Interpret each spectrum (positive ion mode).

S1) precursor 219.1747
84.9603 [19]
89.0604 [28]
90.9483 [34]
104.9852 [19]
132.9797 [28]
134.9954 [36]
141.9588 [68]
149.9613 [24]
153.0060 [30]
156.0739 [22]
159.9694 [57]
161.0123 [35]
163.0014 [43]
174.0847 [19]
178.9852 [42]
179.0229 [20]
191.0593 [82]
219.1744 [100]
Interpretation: Tentative composition C15H23O+. This spectrum alone may not be enough to confirm it. Some main peaks are unassigned, so the spectrum may be mixed. It comes off at 180 s.

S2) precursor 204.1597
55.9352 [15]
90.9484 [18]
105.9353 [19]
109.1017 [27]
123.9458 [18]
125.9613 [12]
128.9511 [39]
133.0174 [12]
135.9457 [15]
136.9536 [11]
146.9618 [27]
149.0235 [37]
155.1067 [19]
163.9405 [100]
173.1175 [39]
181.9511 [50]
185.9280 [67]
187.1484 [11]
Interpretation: C10H22NO3+; most likely C10H18O3 as [M+NH4]+. No structure assigned. Some main peaks are unassigned, so the spectrum may be mixed. It comes off at 180 s.

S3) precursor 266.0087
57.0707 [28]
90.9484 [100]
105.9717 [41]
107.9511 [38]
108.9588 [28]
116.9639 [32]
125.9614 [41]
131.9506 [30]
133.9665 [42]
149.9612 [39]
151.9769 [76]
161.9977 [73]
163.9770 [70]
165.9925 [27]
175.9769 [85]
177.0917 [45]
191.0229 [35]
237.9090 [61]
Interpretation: Likely inorganic or metal-containing ion. It comes off at 181 s.

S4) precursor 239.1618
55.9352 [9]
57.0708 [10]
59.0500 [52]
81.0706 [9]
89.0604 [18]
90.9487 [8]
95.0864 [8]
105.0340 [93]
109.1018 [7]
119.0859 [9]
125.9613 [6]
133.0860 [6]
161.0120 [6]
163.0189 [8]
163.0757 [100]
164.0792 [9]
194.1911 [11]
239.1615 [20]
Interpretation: Tentative composition C12H24NaO3+. This spectrum alone may not be enough to confirm it. It comes off at 181 s.

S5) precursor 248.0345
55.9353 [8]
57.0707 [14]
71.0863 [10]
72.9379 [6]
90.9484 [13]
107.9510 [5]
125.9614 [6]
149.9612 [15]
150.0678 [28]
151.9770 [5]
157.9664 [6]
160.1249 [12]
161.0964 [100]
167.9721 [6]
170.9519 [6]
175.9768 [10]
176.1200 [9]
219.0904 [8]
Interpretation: Low-mass fragments fit 57.0707 C4H9+. No confident formula. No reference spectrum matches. It comes off at 181 s.

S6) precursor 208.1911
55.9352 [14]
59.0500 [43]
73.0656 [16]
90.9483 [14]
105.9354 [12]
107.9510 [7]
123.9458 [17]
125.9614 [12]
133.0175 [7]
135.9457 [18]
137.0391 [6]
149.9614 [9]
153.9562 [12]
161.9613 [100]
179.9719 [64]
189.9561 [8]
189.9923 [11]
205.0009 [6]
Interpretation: C10H26NO3+; most likely C10H22O3 as [M+NH4]+. No structure assigned. Some main peaks are unassigned, so the spectrum may be mixed. It comes off at 181 s.

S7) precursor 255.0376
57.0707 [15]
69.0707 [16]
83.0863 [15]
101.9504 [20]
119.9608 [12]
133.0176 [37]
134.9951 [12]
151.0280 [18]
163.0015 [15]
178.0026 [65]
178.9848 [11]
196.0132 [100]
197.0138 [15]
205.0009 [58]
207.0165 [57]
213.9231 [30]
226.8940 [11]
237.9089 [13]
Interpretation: Likely metal adduct ion. It comes off at 182 s.

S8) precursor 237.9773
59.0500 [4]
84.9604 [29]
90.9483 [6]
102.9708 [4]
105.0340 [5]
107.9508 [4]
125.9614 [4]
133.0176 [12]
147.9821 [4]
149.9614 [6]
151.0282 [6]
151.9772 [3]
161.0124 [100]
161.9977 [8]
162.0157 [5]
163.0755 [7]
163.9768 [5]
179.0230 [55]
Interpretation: Probably not a sample metabolite as such: calcium adduct ion, CaC6H7O6Na+. It comes off at 182 s.

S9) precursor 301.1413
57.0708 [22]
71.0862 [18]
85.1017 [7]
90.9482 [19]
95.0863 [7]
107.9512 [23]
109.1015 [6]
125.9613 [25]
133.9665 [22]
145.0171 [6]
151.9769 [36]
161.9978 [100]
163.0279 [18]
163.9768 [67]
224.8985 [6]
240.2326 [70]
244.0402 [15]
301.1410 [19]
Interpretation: Ion formula C16H22NaO4+; adduct and structure open. Another ion of the same compound would help confirm this. Some main peaks are unassigned, so the spectrum may be mixed. It comes off at 182 s.

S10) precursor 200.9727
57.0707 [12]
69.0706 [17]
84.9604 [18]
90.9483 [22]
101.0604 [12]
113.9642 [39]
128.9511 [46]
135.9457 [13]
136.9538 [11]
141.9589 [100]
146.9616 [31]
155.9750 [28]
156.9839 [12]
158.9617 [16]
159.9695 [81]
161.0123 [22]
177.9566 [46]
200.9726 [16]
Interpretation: Likely inorganic or metal-containing ion. It comes off at 183 s.

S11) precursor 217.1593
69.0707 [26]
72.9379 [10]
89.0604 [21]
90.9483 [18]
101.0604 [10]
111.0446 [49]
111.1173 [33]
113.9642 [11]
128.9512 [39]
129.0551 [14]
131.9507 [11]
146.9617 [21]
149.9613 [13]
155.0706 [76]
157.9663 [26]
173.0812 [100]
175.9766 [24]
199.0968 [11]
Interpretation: Tentative composition C15H21O+. Some main peaks are unassigned, so the spectrum may be mixed. It comes off at 183 s.

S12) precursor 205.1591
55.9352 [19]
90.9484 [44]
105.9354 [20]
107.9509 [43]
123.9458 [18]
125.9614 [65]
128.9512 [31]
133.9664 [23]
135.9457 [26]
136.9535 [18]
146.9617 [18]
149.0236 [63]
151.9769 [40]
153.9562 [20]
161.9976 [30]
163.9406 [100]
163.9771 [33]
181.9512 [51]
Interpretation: No confident formula. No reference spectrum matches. It comes off at 183 s.

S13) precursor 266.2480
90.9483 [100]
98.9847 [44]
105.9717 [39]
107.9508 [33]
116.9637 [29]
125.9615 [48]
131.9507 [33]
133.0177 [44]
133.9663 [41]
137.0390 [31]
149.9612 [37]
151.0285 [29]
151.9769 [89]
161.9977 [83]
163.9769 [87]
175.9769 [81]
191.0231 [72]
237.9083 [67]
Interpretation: No confident formula. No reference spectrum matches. It comes off at 183 s.

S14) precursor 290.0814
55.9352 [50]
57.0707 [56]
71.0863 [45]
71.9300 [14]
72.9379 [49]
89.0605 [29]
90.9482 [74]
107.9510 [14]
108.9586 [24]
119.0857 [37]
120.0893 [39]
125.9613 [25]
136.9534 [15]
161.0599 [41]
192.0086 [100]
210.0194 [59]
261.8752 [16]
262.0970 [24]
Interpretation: Low-mass fragments fit 89.0605 C4H9O2+, 71.0863 C5H11+, 57.0707 C4H9+. No confident formula. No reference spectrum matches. It comes off at 184 s.

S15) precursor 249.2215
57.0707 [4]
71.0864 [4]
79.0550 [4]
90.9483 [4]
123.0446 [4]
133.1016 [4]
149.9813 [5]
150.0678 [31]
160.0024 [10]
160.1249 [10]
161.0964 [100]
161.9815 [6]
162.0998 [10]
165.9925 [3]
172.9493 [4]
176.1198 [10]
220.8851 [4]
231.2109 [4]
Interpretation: Tentative composition C17H29O+. This spectrum alone may not be enough to confirm it. Some main peaks are unassigned, so the spectrum may be mixed. It comes off at 184 s.

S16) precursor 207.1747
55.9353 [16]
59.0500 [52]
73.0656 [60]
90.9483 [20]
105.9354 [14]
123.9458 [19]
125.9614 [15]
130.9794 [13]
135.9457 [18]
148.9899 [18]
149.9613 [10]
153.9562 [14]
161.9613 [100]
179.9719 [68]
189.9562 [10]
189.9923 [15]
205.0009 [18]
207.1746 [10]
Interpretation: C14H23O+; most likely C14H22O as [M+H]+. No structure assigned. Some main peaks are unassigned, so the spectrum may be mixed. It comes off at 185 s.

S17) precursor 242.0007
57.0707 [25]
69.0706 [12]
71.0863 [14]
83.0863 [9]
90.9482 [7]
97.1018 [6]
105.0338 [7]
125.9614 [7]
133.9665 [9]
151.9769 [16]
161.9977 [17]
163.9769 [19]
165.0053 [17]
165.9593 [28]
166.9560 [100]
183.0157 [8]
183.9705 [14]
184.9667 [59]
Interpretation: No confident formula. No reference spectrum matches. It comes off at 185 s.

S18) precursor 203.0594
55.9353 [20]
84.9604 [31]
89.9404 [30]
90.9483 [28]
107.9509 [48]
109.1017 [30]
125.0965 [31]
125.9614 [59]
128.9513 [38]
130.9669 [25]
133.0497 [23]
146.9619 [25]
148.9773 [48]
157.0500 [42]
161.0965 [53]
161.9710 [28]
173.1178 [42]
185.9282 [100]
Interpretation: No confident formula. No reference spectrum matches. It comes off at 185 s.

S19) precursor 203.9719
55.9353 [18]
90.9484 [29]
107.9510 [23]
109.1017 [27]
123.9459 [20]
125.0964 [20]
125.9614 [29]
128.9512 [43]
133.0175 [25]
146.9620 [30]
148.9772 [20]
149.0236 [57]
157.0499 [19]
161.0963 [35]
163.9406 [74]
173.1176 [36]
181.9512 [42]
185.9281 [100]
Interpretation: Probably not a sample metabolite as such: iron adduct ion, FeC5H8O5+. It comes off at 185 s.

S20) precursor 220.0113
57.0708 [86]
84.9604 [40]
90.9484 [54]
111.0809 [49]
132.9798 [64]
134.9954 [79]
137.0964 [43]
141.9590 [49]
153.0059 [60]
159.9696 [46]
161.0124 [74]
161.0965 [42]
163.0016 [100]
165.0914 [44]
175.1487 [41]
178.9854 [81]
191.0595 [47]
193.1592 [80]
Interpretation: No confident formula. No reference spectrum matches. It comes off at 186 s.

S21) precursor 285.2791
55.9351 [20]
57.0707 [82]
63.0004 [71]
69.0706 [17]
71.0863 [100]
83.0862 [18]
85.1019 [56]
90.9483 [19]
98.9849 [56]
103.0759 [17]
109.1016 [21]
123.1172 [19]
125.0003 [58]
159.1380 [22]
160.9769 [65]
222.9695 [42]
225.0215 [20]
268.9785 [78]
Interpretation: C18H37O2+; most likely C18H36O2 as [M+H]+. No structure assigned. It comes off at 186 s.

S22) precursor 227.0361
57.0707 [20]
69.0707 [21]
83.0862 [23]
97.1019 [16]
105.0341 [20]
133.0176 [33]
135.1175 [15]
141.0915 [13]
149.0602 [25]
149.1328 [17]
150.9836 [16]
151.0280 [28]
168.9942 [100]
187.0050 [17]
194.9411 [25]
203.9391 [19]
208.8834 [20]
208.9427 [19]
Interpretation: Low-mass fragments fit 69.0707 C5H9+, 57.0707 C4H9+. No confident formula. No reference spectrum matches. It comes off at 186 s.

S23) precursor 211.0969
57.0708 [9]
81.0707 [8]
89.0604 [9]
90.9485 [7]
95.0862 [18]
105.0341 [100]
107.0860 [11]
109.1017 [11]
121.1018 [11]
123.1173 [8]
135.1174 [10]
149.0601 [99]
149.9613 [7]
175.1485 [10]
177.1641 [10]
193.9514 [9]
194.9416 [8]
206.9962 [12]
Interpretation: C11H15O4+; most likely C11H14O4 as [M+H]+. No structure assigned. It comes off at 186 s.
Ranked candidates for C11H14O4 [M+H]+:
2-(2-Hydroxyethoxy)ethyl benzoate, O=C(OCCOCCO)c1ccccc1 37%
2-(methoxymethoxy)ethyl benzoate, COCOCCOC(=O)c1ccccc1 6%
something else 57%
Peaks:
149.0601 C9H9O2+
123.1173 C9H15+
121.1018 C9H13+
109.1017 C8H13+
107.0860 C8H11+
105.0341 C7H5O+
95.0862 C7H11+
89.0604 C4H9O2+
81.0707 C6H9+
57.0708 C4H9+

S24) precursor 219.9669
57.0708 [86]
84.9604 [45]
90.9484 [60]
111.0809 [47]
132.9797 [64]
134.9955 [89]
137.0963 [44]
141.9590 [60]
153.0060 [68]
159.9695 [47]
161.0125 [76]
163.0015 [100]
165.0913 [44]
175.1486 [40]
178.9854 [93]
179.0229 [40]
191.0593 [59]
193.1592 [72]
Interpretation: No confident formula. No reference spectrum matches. It comes off at 187 s.

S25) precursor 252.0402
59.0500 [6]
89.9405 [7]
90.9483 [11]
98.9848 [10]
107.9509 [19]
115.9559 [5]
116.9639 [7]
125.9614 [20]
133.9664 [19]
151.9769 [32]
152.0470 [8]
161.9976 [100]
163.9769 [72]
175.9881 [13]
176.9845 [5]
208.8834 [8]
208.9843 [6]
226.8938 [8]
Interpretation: Likely inorganic or metal-containing ion. It comes off at 187 s.

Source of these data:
Source given for the study: environmental samples
Study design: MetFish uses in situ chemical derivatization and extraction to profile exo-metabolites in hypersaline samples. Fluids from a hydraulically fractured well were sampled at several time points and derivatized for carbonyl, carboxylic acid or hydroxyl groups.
Method: amino acid targeted analysis
Material: fracking fluid
Data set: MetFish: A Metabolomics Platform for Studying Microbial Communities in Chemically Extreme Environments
Tags: metabolomics, high-salt samples, microbial communities
Repository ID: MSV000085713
